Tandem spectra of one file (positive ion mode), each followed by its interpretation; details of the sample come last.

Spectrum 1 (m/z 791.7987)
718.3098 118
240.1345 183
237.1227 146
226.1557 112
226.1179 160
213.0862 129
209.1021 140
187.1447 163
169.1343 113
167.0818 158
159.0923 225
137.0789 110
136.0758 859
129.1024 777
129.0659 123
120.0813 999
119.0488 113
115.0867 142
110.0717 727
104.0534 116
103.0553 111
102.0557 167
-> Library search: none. No formula scored well. Small ions: 169.1343 C9H17N2O+, 129.1024 C6H13N2O+, 129.0659 C5H9N2O2+, 120.0813 C8H10N+, 115.0867 C5H11N2O+, 102.0557 C4H8NO2+. Often a marker: 120.0813 (phenylalanine immonium); isomers are possible. The spectrum may be mixed. It comes off at 10.6 min. Collision energy 15.

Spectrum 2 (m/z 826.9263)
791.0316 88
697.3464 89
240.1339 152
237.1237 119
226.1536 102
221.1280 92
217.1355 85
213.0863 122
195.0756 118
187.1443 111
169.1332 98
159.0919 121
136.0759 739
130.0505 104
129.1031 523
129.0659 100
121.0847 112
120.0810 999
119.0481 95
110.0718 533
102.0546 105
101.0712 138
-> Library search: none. No formula scored well. Small ions: 159.0919 C10H11N2+, 136.0759 C8H10NO+, 130.0505 C5H8NO3+, 129.1031 C6H13N2O+, 129.0659 C5H9N2O2+, 120.0810 C8H10N+, 102.0546 C4H8NO2+, 101.0712 C4H9N2O+. Often a marker: 136.0759 (tyrosine immonium), 120.0810 (phenylalanine immonium); isomers are possible. The spectrum may be mixed. It comes off at 10.6 min. Collision energy 15.

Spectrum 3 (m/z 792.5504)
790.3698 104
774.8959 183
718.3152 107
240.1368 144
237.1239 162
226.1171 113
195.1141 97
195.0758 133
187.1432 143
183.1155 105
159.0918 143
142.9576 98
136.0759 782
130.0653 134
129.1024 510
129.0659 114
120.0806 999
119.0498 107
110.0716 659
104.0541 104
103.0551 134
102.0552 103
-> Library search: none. No formula scored well. Small ions: 159.0918 C10H11N2+, 136.0759 C8H10NO+, 130.0653 C9H8N+, 129.1024 C6H13N2O+, 129.0659 C5H9N2O2+, 120.0806 C8H10N+, 103.0551 C8H7+, 102.0552 C4H8NO2+. Often a marker: 136.0759 (tyrosine immonium), 120.0806 (phenylalanine immonium); isomers are possible. The spectrum may be mixed. It comes off at 10.7 min. Collision energy 15.

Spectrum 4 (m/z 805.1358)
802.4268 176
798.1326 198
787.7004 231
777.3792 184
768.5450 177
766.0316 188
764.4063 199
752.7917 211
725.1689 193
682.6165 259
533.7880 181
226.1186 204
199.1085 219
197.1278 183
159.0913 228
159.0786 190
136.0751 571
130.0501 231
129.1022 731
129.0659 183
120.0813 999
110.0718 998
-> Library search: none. No formula scored well. Small ions: 159.0913 C10H11N2+, 130.0501 C5H8NO3+, 129.0659 C5H9N2O2+, 120.0813 C8H10N+. Often a marker: 159.0913 (tryptophan immonium), 120.0813 (phenylalanine immonium); isomers are possible. The spectrum may be mixed. It comes off at 10.7 min. Collision energy 15.

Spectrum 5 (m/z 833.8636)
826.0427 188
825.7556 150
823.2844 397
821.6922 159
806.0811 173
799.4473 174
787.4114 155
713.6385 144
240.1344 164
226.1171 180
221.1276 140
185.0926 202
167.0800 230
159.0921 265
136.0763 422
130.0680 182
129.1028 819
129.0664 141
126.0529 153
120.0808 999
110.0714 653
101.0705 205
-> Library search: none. No formula scored well. Small ions: 159.0921 C10H11N2+, 136.0763 C8H10NO+, 129.1028 C6H13N2O+, 120.0808 C8H10N+, 101.0705 C4H9N2O+. Often a marker: 159.0921 (tryptophan immonium), 136.0763 (tyrosine immonium), 120.0808 (phenylalanine immonium); isomers are possible. The spectrum may be mixed. It comes off at 10.7 min. Collision energy 15.

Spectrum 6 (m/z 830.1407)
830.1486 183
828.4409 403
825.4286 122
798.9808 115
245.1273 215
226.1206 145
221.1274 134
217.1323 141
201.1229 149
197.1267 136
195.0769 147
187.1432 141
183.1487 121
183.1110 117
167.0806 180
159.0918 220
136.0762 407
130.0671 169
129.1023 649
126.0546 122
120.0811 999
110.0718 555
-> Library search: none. No formula scored well. Small ions: 159.0918 C10H11N2+, 136.0762 C8H10NO+, 120.0811 C8H10N+. Often a marker: 159.0918 (tryptophan immonium), 136.0762 (tyrosine immonium), 120.0811 (phenylalanine immonium); isomers are possible. The spectrum may be mixed. It comes off at 10.7 min. Collision energy 15.

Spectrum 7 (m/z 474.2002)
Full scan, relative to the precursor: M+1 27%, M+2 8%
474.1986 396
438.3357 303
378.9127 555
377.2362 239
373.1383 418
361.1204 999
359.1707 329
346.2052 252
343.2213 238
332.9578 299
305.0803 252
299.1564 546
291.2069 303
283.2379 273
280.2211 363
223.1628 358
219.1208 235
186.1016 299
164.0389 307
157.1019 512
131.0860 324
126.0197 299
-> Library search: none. No formula scored well. Small ions: 157.1019 C12H13+, 131.0860 C10H11+. It comes off at 10.9 min. Collision energy 15.

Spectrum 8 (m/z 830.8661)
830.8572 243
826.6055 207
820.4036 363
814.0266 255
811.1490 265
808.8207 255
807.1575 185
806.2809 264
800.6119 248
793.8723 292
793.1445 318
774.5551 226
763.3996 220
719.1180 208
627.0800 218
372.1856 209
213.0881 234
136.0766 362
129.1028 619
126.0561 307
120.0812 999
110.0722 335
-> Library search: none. No formula scored well. Small ions: 136.0766 C8H10NO+, 129.1028 C6H13N2O+, 120.0812 C8H10N+. Often a marker: 136.0766 (tyrosine immonium), 120.0812 (phenylalanine immonium); isomers are possible. The spectrum may be mixed. It comes off at 11.0 min. Collision energy 15.

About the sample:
MS platform: Waters SYNAPT G2-S
